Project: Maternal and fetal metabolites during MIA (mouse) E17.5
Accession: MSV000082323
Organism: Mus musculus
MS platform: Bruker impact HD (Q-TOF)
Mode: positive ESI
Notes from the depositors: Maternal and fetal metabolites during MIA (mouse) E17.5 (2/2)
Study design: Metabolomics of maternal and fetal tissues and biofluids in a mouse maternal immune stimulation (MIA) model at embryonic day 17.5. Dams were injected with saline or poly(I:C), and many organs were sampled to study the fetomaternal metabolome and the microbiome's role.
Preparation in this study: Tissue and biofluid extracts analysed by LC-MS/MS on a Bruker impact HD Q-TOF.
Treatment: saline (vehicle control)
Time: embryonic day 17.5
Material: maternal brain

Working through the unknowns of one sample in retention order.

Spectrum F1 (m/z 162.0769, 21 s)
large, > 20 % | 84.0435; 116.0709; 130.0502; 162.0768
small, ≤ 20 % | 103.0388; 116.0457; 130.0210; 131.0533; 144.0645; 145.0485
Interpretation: Ion C6H12NO4+, likely [M+H]+ of C6H11NO4; structure open. Likely class: Carboxylic acids and derivatives. This scan alone may not settle the call.
Peaks: 162.0768 precursor; 130.0502 C5H8NO3+ (loss of CH4O); 116.0709 C5H10NO2+ (loss of CH2O2); 103.0388 C4H7O3+ (loss of C2H5NO)
Ranked candidates for C6H11NO4 [M+H]+: Glutamic acid gamma methyl ester, COC(=O)CCC(N)C(=O)O, p=0.28; not listed, p=0.72

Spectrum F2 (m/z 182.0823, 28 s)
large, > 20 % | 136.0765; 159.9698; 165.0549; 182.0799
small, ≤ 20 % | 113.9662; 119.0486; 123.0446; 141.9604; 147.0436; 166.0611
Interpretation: Losses from the precursor: NH3 to 165.0549, CH2O2 to 136.0765. Fragments with one fitting formula: 136.0765 C8H10NO+, 123.0446 C7H7O2+.

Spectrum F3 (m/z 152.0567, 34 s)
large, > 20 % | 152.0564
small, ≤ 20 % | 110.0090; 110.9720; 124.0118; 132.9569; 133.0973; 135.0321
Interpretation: Tentative composition C5H6N5O+. This scan alone may not settle the call.

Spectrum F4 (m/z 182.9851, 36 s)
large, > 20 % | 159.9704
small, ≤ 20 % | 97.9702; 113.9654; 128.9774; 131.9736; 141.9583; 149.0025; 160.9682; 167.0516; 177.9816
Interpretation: Likely inorganic or metal-containing ion.

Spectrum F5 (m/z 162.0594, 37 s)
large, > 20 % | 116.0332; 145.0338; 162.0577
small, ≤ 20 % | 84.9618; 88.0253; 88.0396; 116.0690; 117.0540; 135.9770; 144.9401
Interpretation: Tentative composition C6H12NO2S+. This scan alone may not settle the call.

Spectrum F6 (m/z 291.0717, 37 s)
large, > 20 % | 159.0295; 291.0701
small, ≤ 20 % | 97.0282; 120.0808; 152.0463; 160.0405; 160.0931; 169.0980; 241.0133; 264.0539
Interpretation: Likely Inosine, O=c1nc[nH]c2c1ncn2C1OC(CO)C(O)C1O (C10H12N4O5, [M+Na]+). Likely class: Purine nucleosides. Another ion of the same compound would help confirm this.
Peaks: 291.0701 precursor; 160.0405 C9H6NO2+ (loss of CH6N3NaO3); 120.0808 C8H10N+ (loss of C2H2N3NaO5); 97.0282 C5H5O2+ (loss of C5H7N4NaO3)

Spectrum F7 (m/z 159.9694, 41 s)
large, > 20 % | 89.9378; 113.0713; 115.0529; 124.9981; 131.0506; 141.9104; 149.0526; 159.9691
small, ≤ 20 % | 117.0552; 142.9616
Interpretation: Tentative composition C4H2NO4S+. This scan alone may not settle the call.

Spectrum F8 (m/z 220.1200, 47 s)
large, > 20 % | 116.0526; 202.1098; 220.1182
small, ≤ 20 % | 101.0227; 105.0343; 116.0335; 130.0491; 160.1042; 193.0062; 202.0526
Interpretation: Tentative composition C9H18NO5+. This scan alone may not settle the call.

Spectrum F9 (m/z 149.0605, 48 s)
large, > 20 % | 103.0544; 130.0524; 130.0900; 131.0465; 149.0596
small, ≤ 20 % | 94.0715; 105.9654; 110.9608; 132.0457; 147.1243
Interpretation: Composition C9H9O2+; not identified further.

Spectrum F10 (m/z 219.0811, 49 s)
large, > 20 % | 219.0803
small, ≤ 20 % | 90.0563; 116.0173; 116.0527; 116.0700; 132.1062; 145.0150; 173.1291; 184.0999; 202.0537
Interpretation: Tentative composition C8H15N2O3S+. This scan alone may not settle the call.

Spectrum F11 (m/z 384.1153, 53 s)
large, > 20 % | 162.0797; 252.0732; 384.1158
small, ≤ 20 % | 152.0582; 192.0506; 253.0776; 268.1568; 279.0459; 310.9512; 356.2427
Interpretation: Tentatively S-N6-succinyladenosine, O=C(O)CC(Nc1ncnc2c1ncn2C1OC(CO)C(O)C1O)C(=O)O (C14H17N5O8, [M+H]+). Likely class: Purine nucleosides.
Peaks: 384.1158 precursor; 252.0732 C9H10N5O4+ (loss of C5H8O4); 192.0506 C6H10NO6+ (loss of C8H8N4O2); 162.0797 C9H10N2O+•; 152.0582 C7H8N2O2+•
Ranked candidates for C14H17N5O8 [M+H]+: S-N6-succinyladenosine, O=C(O)CC(Nc1ncnc2c1ncn2C1OC(CO)C(O)C1O)C(=O)O, p=0.51; not listed, p=0.49

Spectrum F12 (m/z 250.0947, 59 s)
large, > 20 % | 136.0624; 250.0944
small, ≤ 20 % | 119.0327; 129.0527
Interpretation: Ion C10H12N5O3+, likely [M+H]+ of C10H11N5O3; structure open. This scan alone may not settle the call.
Peaks: 250.0944 precursor; 136.0624 C5H6N5+ (loss of C5H6O3)

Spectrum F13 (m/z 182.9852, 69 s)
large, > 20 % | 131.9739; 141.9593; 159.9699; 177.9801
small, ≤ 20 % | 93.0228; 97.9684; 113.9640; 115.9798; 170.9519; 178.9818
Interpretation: Likely inorganic or metal-containing ion.

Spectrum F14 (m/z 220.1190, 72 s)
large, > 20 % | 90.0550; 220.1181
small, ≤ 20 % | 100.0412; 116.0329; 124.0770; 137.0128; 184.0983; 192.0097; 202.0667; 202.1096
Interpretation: Tentatively pantothenic acid, CC(C)(CO)C(O)C(=O)NCCC(=O)O (C9H17NO5, [M+H]+).

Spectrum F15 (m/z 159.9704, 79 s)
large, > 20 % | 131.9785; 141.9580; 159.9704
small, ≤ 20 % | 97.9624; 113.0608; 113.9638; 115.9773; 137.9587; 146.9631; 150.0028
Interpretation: Likely inorganic or metal-containing ion.

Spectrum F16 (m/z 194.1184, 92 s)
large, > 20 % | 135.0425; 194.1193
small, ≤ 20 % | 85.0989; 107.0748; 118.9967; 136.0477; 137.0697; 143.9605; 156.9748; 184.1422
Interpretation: Composition C11H16NO2+; not identified further. This scan alone may not settle the call.

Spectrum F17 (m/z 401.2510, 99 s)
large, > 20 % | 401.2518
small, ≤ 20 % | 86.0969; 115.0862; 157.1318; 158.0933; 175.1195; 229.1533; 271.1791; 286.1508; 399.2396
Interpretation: Fragments with one fitting formula: 115.0862 C5H11N2O+, 86.0969 C5H12N+.

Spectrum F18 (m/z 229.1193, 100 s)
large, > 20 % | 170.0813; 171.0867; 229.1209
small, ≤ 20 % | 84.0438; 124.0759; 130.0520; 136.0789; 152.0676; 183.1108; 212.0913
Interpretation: Ranked ion formulas (unconfirmed): C10H17N2O4+, score 0.94. If right, neutral C10H16N2O4, [M+H]+. Under C10H17N2O4+: fragments: 212.0913 C10H14NO4+, 170.0813 C8H12NO3+, 124.0759 C7H10NO+, 84.0438 C4H6NO+.

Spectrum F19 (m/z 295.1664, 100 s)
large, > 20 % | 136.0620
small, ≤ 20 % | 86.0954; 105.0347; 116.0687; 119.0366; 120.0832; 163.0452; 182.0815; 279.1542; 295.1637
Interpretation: Composition C15H23N2O4+; not identified further. This scan alone may not settle the call.

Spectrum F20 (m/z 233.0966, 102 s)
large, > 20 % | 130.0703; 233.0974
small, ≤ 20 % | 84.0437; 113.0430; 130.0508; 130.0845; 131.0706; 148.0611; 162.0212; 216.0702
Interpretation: Losses from the precursor: NH3 to 216.0702. Fragments with one fitting formula: 131.0706 C6H11O3+, 130.0508 C5H8NO3+.

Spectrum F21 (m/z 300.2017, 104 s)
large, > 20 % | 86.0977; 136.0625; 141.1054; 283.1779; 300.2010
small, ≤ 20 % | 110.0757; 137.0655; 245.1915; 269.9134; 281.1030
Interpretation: Not annotated.

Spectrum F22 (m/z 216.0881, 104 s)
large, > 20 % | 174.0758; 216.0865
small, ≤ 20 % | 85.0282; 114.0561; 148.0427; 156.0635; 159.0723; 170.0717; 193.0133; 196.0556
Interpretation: Tentative composition C9H14NO5+. This scan alone may not settle the call.

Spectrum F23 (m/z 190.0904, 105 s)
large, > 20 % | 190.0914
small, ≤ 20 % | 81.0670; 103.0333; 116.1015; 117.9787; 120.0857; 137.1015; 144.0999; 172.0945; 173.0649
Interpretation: Composition C8H16NO2S+; not identified further. This scan alone may not settle the call.

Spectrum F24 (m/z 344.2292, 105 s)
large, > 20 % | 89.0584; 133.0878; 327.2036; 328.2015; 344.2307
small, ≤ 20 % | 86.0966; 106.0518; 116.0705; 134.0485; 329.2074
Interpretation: Tentative composition C14H34NO8+. This spectrum alone may not be enough to confirm it.

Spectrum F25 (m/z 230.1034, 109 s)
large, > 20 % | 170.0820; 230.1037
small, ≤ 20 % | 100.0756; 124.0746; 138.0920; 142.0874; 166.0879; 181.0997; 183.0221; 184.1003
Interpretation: Tentative composition C10H16NO5+. Likely class: Carboxylic acids and derivatives.
Peaks: 230.1037 precursor; 170.0820 C8H12NO3+ (loss of C2H4O2); 142.0874 C7H12NO2+ (loss of C3H4O3); 138.0920 C8H12NO+ (loss of C2H4O4); 100.0756 C5H10NO+ (loss of C5H6O4)

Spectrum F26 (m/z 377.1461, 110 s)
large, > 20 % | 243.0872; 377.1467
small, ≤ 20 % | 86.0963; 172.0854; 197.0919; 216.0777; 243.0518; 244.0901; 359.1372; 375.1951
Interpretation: Tentatively Riboflavin, Cc1cc2nc3c(=O)[nH]c(=O)nc-3n(CC(O)C(O)C(O)CO)c2cc1C (C17H20N4O6, [M+H]+). Likely class: Pteridines and derivatives.
Peaks: 377.1467 precursor; 359.1372 C17H19N4O5+ (loss of H2O); 243.0518 C11H7N4O3+ (loss of C6H14O3); 216.0777 C11H10N3O2+ (loss of C6H11NO4); 197.0919 C9H13N2O3+ (loss of C8H8N2O3); 86.0963 C5H12N+
Ranked candidates for C17H20N4O6 [M+H]+: Riboflavin, Cc1cc2nc3c(=O)[nH]c(=O)nc-3n(CC(O)C(O)C(O)CO)c2cc1C, p=0.56; Cc1ccc2c(nc3c(=O)[nH]c(=O)nc-3n2CC(O)C(O)C(O)CO)c1C, p=0.06; not listed, p=0.38

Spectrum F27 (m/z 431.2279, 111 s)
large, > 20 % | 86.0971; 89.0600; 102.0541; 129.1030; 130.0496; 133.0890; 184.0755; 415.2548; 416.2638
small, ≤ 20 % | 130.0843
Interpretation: Fragments with one fitting formula: 130.0496 C5H8NO3+, 129.1030 C6H13N2O+, 89.0600 C4H9O2+, 86.0971 C5H12N+.

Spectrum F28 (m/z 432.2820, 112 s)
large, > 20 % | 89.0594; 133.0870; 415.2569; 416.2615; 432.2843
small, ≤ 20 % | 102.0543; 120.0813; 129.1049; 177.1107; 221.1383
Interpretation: Fragments with one fitting formula: 120.0813 C8H10N+, 102.0543 C4H8NO2+, 89.0594 C4H9O2+.

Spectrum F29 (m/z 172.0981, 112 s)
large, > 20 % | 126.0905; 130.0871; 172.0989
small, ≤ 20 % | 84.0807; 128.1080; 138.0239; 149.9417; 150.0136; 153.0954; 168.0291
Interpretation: Losses from the precursor: C2H2O to 130.0871, CO2 to 128.1080. Fragments with one fitting formula: 130.0871 C6H12NO2+, 128.1080 C7H14NO+, 84.0807 C5H10N+.

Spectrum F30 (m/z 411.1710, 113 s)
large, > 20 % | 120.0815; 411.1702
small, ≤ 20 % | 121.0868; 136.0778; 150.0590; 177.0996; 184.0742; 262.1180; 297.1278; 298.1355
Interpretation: Tentative composition C18H27N4O5S+.
Peaks: 411.1702 precursor; 297.1278 C14H21N2O3S+ (loss of C4H6N2O2); 262.1180 C13H16N3O3+ (loss of C5H11NO2S); 150.0590 C5H12NO2S+; 120.0815 C8H10N+
Ranked candidates for C18H26N4O5S [M+H]+: CSCCC(NC(=O)C(Cc1ccccc1)NC(=O)CNC(=O)CN)C(=O)O, p=0.21; Asn-Phe-Met, CSCCC(NC(=O)C(Cc1ccccc1)NC(=O)C(N)CC(N)=O)C(=O)O, p=0.11; Phe-Asn-Met, CSCCC(NC(=O)C(CC(N)=O)NC(=O)C(N)Cc1ccccc1)C(=O)O, p=0.07; Phe-Met-Asn, CSCCC(NC(=O)C(N)Cc1ccccc1)C(=O)NC(CC(N)=O)C(=O)O, p=0.04; not listed, p=0.57

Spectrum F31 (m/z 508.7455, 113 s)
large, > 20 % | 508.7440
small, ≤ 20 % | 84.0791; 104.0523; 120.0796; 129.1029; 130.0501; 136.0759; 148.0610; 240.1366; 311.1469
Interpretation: Fragments with one fitting formula: 136.0759 C8H10NO+, 130.0501 C5H8NO3+, 129.1029 C6H13N2O+.

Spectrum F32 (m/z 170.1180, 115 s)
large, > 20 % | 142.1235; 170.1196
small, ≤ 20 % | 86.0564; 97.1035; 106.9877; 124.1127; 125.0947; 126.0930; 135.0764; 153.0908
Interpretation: Losses from the precursor: NH3 to 153.0908, CO to 142.1235, CH2O2 to 124.1127. Fragments with one fitting formula: 142.1235 C8H16NO+, 124.1127 C8H14N+.

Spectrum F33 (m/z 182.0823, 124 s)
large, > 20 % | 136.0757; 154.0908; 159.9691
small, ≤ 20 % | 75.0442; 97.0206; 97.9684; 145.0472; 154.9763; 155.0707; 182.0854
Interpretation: Ion C9H12NO3+, likely [M+H]+ of C9H11NO3; structure open.
Peaks: 155.0707 C8H11O3+ (loss of HCN); 136.0757 C8H10NO+ (loss of CH2O2); 75.0442 C3H7O2+ (loss of C6H5NO)
Ranked candidates for C9H11NO3 [M+H]+: 3-Hydroxyphenylalanine, NC(Cc1cccc(O)c1)C(=O)O, p=0.13; not listed, p=0.87

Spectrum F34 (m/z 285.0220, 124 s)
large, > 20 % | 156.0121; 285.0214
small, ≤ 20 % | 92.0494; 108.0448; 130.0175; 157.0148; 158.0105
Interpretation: Tentatively Sulfachloropyridazine, Nc1ccc(S(=O)(=O)Nc2ccc(Cl)nn2)cc1 (C10H9ClN4O2S, [M+H]+). Likely class: Benzene and substituted derivatives.
Peaks: 285.0214 precursor; 156.0121 C6H6NO2S+ (loss of C4H4ClN3); 108.0448 C6H6NO+ (loss of C4H4ClN3OS); 92.0494 C6H6N+ (loss of C4H4ClN3O2S)
Ranked candidates for C10H9ClN4O2S [M+H]+: Sulfachloropyridazine, Nc1ccc(S(=O)(=O)Nc2ccc(Cl)nn2)cc1, p=0.59; Sulfaclozine, Nc1ccc(S(=O)(=O)Nc2cncc(Cl)n2)cc1, p=0.04; not listed, p=0.37
